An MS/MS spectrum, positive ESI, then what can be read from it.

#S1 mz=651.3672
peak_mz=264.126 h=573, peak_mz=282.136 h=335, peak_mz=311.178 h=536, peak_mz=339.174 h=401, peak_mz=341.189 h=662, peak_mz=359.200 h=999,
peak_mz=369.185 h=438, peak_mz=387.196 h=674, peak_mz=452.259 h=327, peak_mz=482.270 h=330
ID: C32H51N4O10+; most likely C32H50N4O10 as [M+H]+. No structure assigned. A better scan would help confirm this. Estimated probability 0.84. Eluted at 232 s.
Peak formulas, by exact mass: 452.259 = C19H38N3O9+ (C13H13NO lost)
Candidates for C32H50N4O10 [M+H]+, with the chance of each: CC(C)CC(NC(=O)C(Cc1ccccc1)NCC(=O)C(O)C(O)C(O)CO)C(=O)NC(CC(C)C)C(=O)N1CCCC1C(=O)O (in silico) (0.14); other (0.86)

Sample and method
Organism or sample type: Mus musculus
Acquired on: maXis
Preparation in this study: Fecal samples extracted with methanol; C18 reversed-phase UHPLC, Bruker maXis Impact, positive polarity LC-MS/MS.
Sample metadata: extract: methanol; method: C18 RP-UHPLC, positive mode, maXis Impact; material: feces
Data set: SEED Mouse Fecal
